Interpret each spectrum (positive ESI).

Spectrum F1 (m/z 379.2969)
91.0580:83 107.0849:83[C8H11+] 123.1165:102[C9H15+] 129.0698:276[C10H9+] 135.0804:110[C9H11O+] 143.0853:155[C11H11+] 147.0808:358[C10H11O+] 151.0754:158[C9H11O2+] 157.1012:239[C12H13+] 161.0583:92 161.0963:245[C11H13O+] 163.0754:229[C10H11O2+] 164.0741:85 165.0921:112 171.1160:103[C13H15+] 175.0747:274[C11H11O2+] 175.1126:241[C12H15O+] 178.0853:86[C10H12NO2+] 185.0966:153[C13H13O+] 189.0900:174 189.1281:165[C13H17O+] 194.1193:126 199.1126:118[C14H15O+] 203.1058:165[C13H15O2+] 204.1110:92 206.1189:122 227.1791:144 245.1889:363[C17H25O+] 255.1740:183 273.1842:471 290.2094:121 302.2104:84[C19H28NO2+] 344.2592:999[C22H34NO2+] 345.2607:202 361.2828:769 379.2949:90[C22H39N2O3+ (precursor)]
Which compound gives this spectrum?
Best ion formula, uncertain: C22H39N2O3+. It comes off at 4.8 min.

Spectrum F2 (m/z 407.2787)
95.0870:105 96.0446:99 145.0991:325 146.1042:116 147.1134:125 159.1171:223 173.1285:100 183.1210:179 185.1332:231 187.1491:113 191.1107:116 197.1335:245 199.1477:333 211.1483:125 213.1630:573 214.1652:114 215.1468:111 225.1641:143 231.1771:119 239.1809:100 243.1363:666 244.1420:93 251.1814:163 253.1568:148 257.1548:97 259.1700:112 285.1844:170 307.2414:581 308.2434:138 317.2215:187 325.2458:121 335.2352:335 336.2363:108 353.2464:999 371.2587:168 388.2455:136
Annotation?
Composition C24H39O5+; not identified further. A better scan would help confirm this. It comes off at 4.9 min.

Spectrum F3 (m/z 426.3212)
94.0761:61 109.1028:78 119.0862:116[C9H11+] 133.1035:172 135.1122:74 159.1166:171[C12H15+] 161.0973:107 161.1287:88 163.1457:116 165.0940:75 165.1289:124 167.0845:75 177.1269:109[C12H17O+] 191.1433:88[C13H19O+] 199.1466:108 209.1203:67 209.1528:88[C13H21O2+] 213.1626:111 227.1803:61[C17H23+] 233.0728:70 235.1692:106[C15H23O2+] 238.0836:63 253.1953:85 255.1753:71 257.1946:69 273.1812:123 290.2180:65 313.2133:63 319.2427:114 320.2393:68 337.2522:166[C24H33O+] 338.2603:127[C24H34O+•] 345.2772:69[C23H37O2+] 355.2616:999[C24H35O2+] 356.2731:104 373.2723:152[C24H37O3+]
Identity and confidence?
Tentatively cholic acid, CC(CCC(=O)O)C1CCC2C3C(O)CC4CC(O)CCC4(C)C3CC(O)C12C or a related isomer (C24H40O5, [M+NH4]+). Class: Steroids and steroid derivatives. It comes off at 5.0 min.
Ranked candidates for C24H40O5 [M+NH4]+: Muricholic acid, CC(CCC(=O)O)C1CCC2C3C(O)C(O)C4CC(O)CCC4(C)C3CCC12C 0.30 | cholic acid, CC(CCC(=O)O)C1CCC2C3C(O)CC4CC(O)CCC4(C)C3CC(O)C12C 0.07 | avicholic acid, CC(CCC(=O)O)C1C(O)CC2C3C(O)CC4CC(O)CCC4(C)C3CCC21C 0.05 | 1,3,12-Trihydroxycholan-24-oic acid, CC(CCC(=O)O)C1CCC2C3CCC4CC(O)CC(O)C4(C)C3CC(O)C12C 0.05 | CC(CCC(=O)O)C1CCC2C3C(O)CC4CCC(O)CC4(C)C3CC(O)C12C 0.03 | something else 0.50

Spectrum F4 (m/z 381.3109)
107.0506:144 117.0692:105[C9H9+] 119.0833:116 121.0642:148[C8H9O+] 122.0600:97[C7H8NO+] 123.0819:184 135.0808:319[C9H11O+] 147.0817:208 149.0948:119 151.0756:502[C9H11O2+] 152.0765:114 159.1179:182[C12H15+] 163.0755:530[C10H11O2+] 164.0691:139 165.0967:103 171.1138:102[C8H15N2O2+] 175.1130:362 177.0904:151[C11H13O2+] 179.1040:130 187.1123:354[C13H15O+] 196.2055:134[C13H26N+] 204.1373:100 229.1924:114 247.1289:95 247.2047:415[C17H27O+] 248.2068:141 257.1889:262 258.1950:110 275.2001:293 292.2231:482 293.2259:115 346.2751:999[C22H36NO2+] 347.2779:260 363.3004:527[C22H39N2O2+] 364.3082:183[C22H40N2O2+•] 381.3117:122[C22H41N2O3+ (precursor)]
Annotation?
Best ion formula, uncertain: C22H41N2O3+. It comes off at 5.1 min.

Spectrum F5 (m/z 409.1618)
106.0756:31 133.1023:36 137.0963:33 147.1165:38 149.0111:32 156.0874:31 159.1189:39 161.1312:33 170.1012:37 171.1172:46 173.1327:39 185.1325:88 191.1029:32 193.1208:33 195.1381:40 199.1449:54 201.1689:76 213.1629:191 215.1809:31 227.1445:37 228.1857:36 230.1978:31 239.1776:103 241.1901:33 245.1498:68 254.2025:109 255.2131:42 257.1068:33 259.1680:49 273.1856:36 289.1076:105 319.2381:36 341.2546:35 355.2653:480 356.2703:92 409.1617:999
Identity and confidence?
Best ion formula, uncertain: C22H26NaO6+. It comes off at 5.2 min.

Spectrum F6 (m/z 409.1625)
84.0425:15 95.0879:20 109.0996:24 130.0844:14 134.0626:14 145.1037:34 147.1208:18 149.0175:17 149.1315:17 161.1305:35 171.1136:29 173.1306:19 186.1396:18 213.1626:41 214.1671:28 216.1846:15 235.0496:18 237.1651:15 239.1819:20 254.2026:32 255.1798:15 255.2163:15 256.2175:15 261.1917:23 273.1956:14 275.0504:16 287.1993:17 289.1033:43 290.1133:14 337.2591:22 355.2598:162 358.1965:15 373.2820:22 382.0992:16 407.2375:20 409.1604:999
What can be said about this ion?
Best ion formula, uncertain: C22H26NaO6+. It comes off at 5.2 min.

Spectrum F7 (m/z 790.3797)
103.0525:12 105.0704:704[C8H9+] 106.0735:75 111.0444:44[C6H7O2+] 119.0492:27 121.0645:430[C8H9O+] 122.0689:41 129.0545:92[C6H9O3+] 147.0658:155[C6H11O4+] 148.0682:16 203.1078:11 249.1139:12 263.0920:15 267.1226:437[C14H19O5+] 268.1251:68 281.1053:46 286.0952:13 346.1256:20 369.1664:26 387.1794:999[C22H27O6+] 388.1834:234 389.1906:30 404.2054:33 405.2095:12 409.1609:321 410.1631:20
Identity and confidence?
Best ion formula, uncertain: C44H56NO12+. Another ion of the same compound would help confirm this. It comes off at 5.3 min.

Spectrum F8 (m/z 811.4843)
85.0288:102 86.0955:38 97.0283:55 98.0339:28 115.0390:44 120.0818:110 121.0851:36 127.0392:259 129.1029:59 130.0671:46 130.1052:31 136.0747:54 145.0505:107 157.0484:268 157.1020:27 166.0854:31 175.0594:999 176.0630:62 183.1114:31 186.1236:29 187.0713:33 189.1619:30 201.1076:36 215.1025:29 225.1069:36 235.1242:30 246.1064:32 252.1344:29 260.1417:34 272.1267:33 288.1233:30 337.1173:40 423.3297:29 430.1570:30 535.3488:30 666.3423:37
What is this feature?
Fragments with one fitting formula: 129.1029 C6H13N2O+, 127.0392 C6H7O3+, 97.0283 C5H5O2+, 85.0288 C4H5O2+. No confident formula. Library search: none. It comes off at 5.4 min.

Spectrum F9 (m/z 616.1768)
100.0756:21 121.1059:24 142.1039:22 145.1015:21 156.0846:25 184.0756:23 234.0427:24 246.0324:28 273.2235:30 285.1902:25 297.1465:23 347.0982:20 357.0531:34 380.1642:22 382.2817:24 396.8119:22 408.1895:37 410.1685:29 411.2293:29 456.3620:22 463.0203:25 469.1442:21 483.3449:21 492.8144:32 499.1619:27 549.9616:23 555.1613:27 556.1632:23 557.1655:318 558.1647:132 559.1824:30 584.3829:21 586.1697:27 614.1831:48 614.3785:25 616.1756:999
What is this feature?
Fragments with one fitting formula: 145.1015 C11H13+, 100.0756 C5H10NO+. No confident formula. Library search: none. It comes off at 5.6 min.

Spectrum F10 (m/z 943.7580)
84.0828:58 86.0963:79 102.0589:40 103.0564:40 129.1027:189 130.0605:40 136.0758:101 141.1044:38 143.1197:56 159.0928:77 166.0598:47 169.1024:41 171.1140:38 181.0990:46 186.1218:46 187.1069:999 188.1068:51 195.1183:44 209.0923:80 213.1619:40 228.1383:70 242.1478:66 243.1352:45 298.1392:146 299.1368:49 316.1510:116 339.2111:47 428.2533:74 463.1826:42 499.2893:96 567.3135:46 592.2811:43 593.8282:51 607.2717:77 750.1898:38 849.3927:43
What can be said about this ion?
Fragments with one fitting formula: 136.0758 C8H10NO+, 129.1027 C6H13N2O+, 86.0963 C5H12N+. No confident formula. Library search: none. It comes off at 5.8 min.

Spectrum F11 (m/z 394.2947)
84.0914:29 85.0314:52 95.0895:74 96.0453:799[C5H6NO+] 96.0745:31 97.0639:39[C6H9O+] 107.0874:63 115.0851:29 119.0889:31 121.1031:29 124.0413:29 129.0591:38 133.1030:34 135.0007:28 138.0480:26 153.0869:26 163.1135:27 169.1153:39 181.9889:26 193.0452:28 203.1828:36 204.1484:34 205.0303:32 214.0082:35 215.0310:27 215.1418:32 223.0540:27 229.1898:29 256.1638:26 275.9288:32 318.2451:40 327.9944:28 378.3016:41 379.3074:65 392.3187:55 394.2950:999[C23H40NO4+ (precursor)]
Best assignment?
Best ion formula, uncertain: C23H40NO4+. A better scan would help confirm this. It comes off at 5.9 min.

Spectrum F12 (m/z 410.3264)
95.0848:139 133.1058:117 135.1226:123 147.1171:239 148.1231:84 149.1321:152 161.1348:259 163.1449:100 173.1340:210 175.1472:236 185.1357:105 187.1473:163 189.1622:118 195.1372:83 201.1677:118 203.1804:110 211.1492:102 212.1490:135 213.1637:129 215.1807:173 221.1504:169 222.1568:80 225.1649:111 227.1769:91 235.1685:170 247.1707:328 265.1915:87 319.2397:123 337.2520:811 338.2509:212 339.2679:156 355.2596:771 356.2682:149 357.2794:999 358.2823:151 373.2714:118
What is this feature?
[M+NH4]+ of C24H40O4; probably Deoxycholic acid, CC(CCC(=O)O)C1CCC2C3CCC4CC(O)CCC4(C)C3CC(O)C12C or a near isomer. Some main peaks are unassigned, so the spectrum may be mixed. It comes off at 6.0 min.

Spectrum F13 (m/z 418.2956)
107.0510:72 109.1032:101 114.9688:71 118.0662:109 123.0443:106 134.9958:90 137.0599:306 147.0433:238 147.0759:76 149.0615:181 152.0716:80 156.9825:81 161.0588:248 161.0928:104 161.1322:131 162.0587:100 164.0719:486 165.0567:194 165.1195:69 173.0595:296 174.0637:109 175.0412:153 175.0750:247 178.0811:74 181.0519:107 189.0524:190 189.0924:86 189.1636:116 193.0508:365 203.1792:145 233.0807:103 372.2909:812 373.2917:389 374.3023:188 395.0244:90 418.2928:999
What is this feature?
Mass differences fit CH2O2 to 372.2909. Fragments with one fitting formula: 161.1322 C12H17+, 147.0759 C5H11N2O3+, 123.0443 C7H7O2+. No confident formula. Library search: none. It comes off at 6.0 min.

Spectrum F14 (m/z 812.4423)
123.1189:113 135.1153:51 149.1322:224[C11H17+] 163.1479:83[C12H19+] 169.1308:54 177.1632:66[C13H21+] 189.1648:191[C14H21+] 191.1796:480[C14H23+] 199.0225:42 201.1633:235[C15H21+] 202.1688:81 203.1789:266[C15H23+] 205.1949:528[C15H25+] 206.1984:71 215.1822:62 217.1950:141[C16H25+] 219.2122:62 231.2098:70[C17H27+] 235.1647:80 243.2113:48[C18H27+] 247.1687:286[C16H23O2+] 248.1728:150 249.1803:46 261.1849:290[C17H25O2+] 263.0377:45 290.2192:61 315.2357:94 355.2597:50 359.0286:45 361.0371:99 377.0304:47 393.3529:189[C29H45+] 394.3553:99 439.3572:999[C30H47O2+] 440.3598:254 441.3634:64
What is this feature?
Tentatively Betavulgaroside IV, CC1(C)CCC2(C(=O)O)CCC3(C)C(=CCC4C5(C)CCC(OC6OC(C(=O)O)C(O)C(OC(OCC(=O)O)C(O)C(=O)O)C6O)C(C)(C)C5CCC43C)C2C1 or a related isomer (C41H62O15, [M+NH4]+). Class: Prenol lipids. It comes off at 6.1 min.
Ranked candidates for C41H62O15 [M+NH4]+: Betavulgaroside IV, CC1(C)CCC2(C(=O)O)CCC3(C)C(=CCC4C5(C)CCC(OC6OC(C(=O)O)C(O)C(OC(OCC(=O)O)C(O)C(=O)O)C6O)C(C)(C)C5CCC43C)C2C1 0.43 | CC1C(OC2OC(C(=O)O)C(O)C(O)C2OC2OC(C(=O)O)C(O)C(O)C2O)CCC2(C)C1CCC1(C)C2CC=C2C3CC(C)(C(=O)O)CCC3(C)CCC21C 0.07 | something else 0.50

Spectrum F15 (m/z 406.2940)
95.0637:77 123.0433:157[C7H7O2+] 126.0592:107 130.0750:79 131.0475:179 135.0431:105 137.0616:112 139.0384:198[C7H7O3+] 146.0579:203 147.0431:240[C9H7O2+] 149.0595:426[C9H9O2+] 151.0439:71 152.0719:74 161.0594:485[C10H9O2+] 163.0707:69 164.0715:316[C9H10NO2+] 165.0549:279[C9H9O3+] 166.0886:98 175.0745:323[C11H11O2+] 176.0785:72 181.0490:90[C9H9O4+] 189.0876:178 193.0479:340 195.0633:69 226.2588:72 333.3278:402 334.3349:89 343.2655:212 347.2488:84 358.2780:79 360.2896:999[C23H38NO2+] 360.3362:113 361.2918:264 362.3070:169[C23H40NO2+] 363.3089:83 406.2949:551[C24H40NO4+ (precursor)]
What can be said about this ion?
Best ion formula, uncertain: C24H40NO4+. A better scan would help confirm this. It comes off at 6.1 min.

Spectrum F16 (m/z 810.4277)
81.0777:47 84.0473:50 107.0845:73 109.0974:80 121.1014:100[C9H13+] 123.1152:147 129.1026:99 137.1326:99[C10H17+] 149.1325:114[C11H17+] 175.1203:48 177.1597:85 179.1440:53[C12H19O+] 189.1617:124 191.1780:460 192.1827:95 201.1640:291[C15H21+] 203.1805:536 205.1954:796[C15H25+] 205.2289:50 206.1978:64 217.1967:270 218.1993:93 221.1916:49 235.1696:108[C15H23O2+] 245.0369:73 247.1674:382 248.1801:77 249.1795:104 259.1688:62[C17H23O2+] 261.1851:314[C17H25O2+] 275.1964:48 393.3480:168 395.3539:70 439.3564:999[C30H47O2+] 440.3584:458 717.3796:62
Annotation?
Ion C41H64NO15+, likely [M+NH4]+ of C41H60O15; structure open. A better scan would help confirm this. It comes off at 6.1 min.
Ranked candidates for C41H60O15 [M+NH4]+: Betavulgaroside II, CC1(C)CCC2(C(=O)O)CCC3(C)C(=CCC4C5(C)CCC(OC6OC(C(=O)O)C7OC(O)(C(=O)O)C(OCC(=O)O)OC7C6O)C(C)(C)C5CCC43C)C2C1 0.22 | C=C1CCC2(C(=O)O)CCC3(C)C(=CCC4C5(C)CCC(OC6OC(C(=O)O)C(O)C(O)C6OC6OC(C(=O)O)C(O)C(O)C6O)C(C)(C)C5CCC43C)C2C1 (in silico) 0.03 | something else 0.75

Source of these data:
Source: Mus musculus
MS platform: impact
Method: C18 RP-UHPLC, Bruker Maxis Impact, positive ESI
Material: caecum tissue
Health: healthy
Extract: methanol-water (1:1)
Data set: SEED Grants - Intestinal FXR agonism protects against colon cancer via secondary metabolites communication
Tags: SEED Grants, Mouse, GNPS, Metabolomics
